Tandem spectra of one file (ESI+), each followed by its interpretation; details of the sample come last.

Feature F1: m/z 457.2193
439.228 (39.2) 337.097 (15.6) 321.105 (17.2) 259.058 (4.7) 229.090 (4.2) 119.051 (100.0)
Tentative composition C26H33O7+. This ion alone may not settle the call. Some main peaks are unassigned, so the spectrum may be mixed. Eluted at 11.4 min.

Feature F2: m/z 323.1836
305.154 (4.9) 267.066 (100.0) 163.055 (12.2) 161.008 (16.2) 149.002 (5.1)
Tentative composition C18H27O5+. A better scan would help confirm this. Some main peaks are unassigned, so the spectrum may be mixed. Eluted at 10.7 min.

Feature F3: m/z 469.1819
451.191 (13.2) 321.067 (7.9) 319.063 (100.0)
Tentative composition C25H24F3N4O2+. Eluted at 10.2 min.

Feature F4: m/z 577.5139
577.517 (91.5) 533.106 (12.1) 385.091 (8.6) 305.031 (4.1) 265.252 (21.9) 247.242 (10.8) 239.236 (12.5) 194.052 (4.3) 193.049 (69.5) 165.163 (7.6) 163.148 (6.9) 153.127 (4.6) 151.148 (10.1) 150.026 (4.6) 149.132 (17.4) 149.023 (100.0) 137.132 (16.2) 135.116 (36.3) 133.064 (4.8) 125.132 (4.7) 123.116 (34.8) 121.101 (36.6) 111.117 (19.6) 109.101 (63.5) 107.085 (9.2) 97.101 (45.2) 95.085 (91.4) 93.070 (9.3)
The ion is C37H69O4+. Confidence 1.00. Eluted at 10.8 min.
Peak assignments: 577.517 C37H69O4+ (precursor); 265.252 C18H33O+; 247.242 C18H31+; 239.236 C16H31O+; 165.163 C12H21+; 163.148 C12H19+; 153.127 C10H17O+; 151.148 C11H19+; 149.132 C11H17+; 137.132 C10H17+; 135.116 C10H15+; 133.064 C9H9O+; 125.132 C9H17+; 123.116 C9H15+; 121.101 C9H13+; 111.117 C8H15+; 109.101 C8H13+; 107.085 C8H11+; 97.101 C7H13+; 95.085 C7H11+; 93.070 C7H9+

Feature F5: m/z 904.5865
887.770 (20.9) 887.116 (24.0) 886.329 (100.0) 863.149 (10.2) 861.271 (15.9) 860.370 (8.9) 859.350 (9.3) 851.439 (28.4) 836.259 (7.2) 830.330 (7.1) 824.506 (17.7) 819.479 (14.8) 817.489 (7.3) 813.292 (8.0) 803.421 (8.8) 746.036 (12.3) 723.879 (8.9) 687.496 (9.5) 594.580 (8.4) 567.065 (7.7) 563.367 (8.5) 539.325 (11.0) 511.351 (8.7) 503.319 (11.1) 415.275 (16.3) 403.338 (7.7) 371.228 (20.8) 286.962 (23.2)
Tentative composition C47H87NO13P+. Some main peaks are unassigned, so the spectrum may be mixed. Eluted at 10.4 min.

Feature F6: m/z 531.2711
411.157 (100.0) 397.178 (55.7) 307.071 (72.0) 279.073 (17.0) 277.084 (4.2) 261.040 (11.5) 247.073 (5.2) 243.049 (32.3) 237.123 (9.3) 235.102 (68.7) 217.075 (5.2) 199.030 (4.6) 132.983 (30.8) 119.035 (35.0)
Tentative composition C33H39O6+. This ion alone may not settle the call. Some main peaks are unassigned, so the spectrum may be mixed. Eluted at 10.6 min.

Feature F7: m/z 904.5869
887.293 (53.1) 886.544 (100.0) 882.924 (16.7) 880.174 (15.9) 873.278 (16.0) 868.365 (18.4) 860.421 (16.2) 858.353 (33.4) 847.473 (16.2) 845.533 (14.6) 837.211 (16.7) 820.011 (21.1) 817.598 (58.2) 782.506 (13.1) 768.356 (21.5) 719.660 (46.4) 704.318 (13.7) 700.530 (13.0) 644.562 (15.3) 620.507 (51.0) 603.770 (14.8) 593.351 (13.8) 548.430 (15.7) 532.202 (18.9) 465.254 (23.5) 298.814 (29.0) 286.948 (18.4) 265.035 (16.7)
Tentative composition C47H87NO13P+. A better scan would help confirm this. Eluted at 11.5 min.

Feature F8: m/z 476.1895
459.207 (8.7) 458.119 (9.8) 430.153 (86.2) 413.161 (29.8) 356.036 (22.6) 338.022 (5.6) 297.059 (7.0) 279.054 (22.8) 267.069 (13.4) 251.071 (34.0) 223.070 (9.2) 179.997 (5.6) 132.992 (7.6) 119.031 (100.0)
Tentative composition C24H30NO9+. A better scan would help confirm this. Eluted at 10.4 min.

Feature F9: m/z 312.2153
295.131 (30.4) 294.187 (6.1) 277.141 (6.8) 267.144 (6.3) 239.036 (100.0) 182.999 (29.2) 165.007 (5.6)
The ion is C17H30NO4+. A better scan would help confirm this. Some main peaks are unassigned, so the spectrum may be mixed. Eluted at 11.3 min.

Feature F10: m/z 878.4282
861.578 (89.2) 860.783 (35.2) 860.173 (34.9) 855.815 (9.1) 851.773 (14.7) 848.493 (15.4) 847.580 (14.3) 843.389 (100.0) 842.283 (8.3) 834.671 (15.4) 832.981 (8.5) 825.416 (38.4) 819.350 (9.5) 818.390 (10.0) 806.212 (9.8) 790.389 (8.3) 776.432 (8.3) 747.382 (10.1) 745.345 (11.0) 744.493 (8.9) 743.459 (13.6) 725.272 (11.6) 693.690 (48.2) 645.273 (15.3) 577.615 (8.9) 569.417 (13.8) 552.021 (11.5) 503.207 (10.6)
Tentative composition C48H64NO14+. This ion alone may not settle the call. Some main peaks are unassigned, so the spectrum may be mixed. Eluted at 10.0 min.

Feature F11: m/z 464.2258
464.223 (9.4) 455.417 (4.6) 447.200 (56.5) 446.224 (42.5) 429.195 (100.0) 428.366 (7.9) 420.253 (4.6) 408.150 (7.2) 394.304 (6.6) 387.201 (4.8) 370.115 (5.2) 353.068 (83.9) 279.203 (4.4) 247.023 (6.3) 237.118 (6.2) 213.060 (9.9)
Tentative composition C24H34NO8+. This ion alone may not settle the call. Eluted at 10.3 min.

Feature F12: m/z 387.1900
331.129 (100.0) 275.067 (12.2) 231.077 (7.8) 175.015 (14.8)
Tentative formulas, best first: C19H32O6P+ (score 0.12, explains 100%). Eluted at 11.3 min.

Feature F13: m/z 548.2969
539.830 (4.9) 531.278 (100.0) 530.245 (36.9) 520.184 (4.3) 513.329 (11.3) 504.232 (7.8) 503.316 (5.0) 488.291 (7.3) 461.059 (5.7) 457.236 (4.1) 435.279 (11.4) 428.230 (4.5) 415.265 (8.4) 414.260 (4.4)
Tentative composition C33H42NO6+. A better scan would help confirm this. Eluted at 10.6 min.

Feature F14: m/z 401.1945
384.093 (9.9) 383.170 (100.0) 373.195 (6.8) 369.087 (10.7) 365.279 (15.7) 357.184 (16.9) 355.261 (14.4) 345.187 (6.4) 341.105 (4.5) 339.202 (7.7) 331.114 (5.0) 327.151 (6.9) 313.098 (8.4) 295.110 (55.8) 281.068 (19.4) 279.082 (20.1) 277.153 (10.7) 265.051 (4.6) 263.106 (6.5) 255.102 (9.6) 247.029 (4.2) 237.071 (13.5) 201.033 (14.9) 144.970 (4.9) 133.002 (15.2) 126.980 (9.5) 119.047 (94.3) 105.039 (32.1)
The ion is C23H29O6+. A better scan would help confirm this. Some main peaks are unassigned, so the spectrum may be mixed. Eluted at 10.1 min.

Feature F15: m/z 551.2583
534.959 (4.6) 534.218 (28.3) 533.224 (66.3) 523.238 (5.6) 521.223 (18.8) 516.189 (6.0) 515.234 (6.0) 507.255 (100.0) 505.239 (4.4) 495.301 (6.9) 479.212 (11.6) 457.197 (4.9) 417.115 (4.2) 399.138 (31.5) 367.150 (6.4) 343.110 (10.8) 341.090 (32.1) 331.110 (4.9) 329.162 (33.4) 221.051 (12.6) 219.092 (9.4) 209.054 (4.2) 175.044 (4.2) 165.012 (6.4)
Tentative composition C30H40NaO8+. A better scan would help confirm this. Eluted at 11.3 min.

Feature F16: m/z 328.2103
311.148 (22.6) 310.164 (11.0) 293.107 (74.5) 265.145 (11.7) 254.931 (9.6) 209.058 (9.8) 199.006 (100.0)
Tentative composition C17H30NO5+. A better scan would help confirm this. Some main peaks are unassigned, so the spectrum may be mixed. Eluted at 10.1 min.

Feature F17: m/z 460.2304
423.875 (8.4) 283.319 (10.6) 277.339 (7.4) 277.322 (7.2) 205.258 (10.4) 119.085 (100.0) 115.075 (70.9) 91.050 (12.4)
By mass alone: 119.085 C9H11+, 115.075 C6H11O2+. Tentative formulas, best first: C25H34NO7+ (score 0.26, explains 50%). Eluted at 11.2 min.

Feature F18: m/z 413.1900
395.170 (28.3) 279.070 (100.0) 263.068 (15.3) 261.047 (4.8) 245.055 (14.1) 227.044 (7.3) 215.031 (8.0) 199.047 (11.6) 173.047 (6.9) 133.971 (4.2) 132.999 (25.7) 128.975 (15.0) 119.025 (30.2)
Tentative composition C22H30NaO6+. A better scan would help confirm this. Some main peaks are unassigned, so the spectrum may be mixed. Eluted at 11.2 min.

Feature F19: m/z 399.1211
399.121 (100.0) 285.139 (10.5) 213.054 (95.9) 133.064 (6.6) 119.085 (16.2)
Tentative composition C25H19O5+. Likely class: Benzene and substituted derivatives. Confidence 0.66. Eluted at 10.4 min.
Peak assignments: 399.121 C25H19O5+ (precursor); 213.054 C13H9O3+; 133.064 C9H9O+; 119.085 C9H11+
Possible structures for C25H18O5 [M+H]+ (probability): 24% bis[4-(4-hydroxyphenoxy)phenyl]methanone, O=C(c1ccc(Oc2ccc(O)cc2)cc1)c1ccc(Oc2ccc(O)cc2)cc1; 9% bis[4-hydroxy-2-(4-hydroxyphenyl)phenyl]methanone, O=C(c1ccc(O)cc1-c1ccc(O)cc1)c1ccc(O)cc1-c1ccc(O)cc1; 7% bis[4-(3-hydroxyphenoxy)phenyl]methanone, O=C(c1ccc(Oc2cccc(O)c2)cc1)c1ccc(Oc2cccc(O)c2)cc1; 5% bis[4-(2-hydroxyphenoxy)phenyl]methanone, O=C(c1ccc(Oc2ccccc2O)cc1)c1ccc(Oc2ccccc2O)cc1; 4% bis[3-hydroxy-2-(4-hydroxyphenyl)phenyl]methanone, O=C(c1cccc(O)c1-c1ccc(O)cc1)c1cccc(O)c1-c1ccc(O)cc1; 51% other

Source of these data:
Organism: Homo sapiens
Instrument: LTQ Orbitrap Velos
Preparation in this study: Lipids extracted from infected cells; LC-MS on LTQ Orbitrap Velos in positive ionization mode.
Material: cells
Method: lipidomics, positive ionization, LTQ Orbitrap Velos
Strain: 2B4
Dose: MOI 5
Treatment: icSARS-CoV delta ORF6 mutant infection
Time: 60 h post-infection
Data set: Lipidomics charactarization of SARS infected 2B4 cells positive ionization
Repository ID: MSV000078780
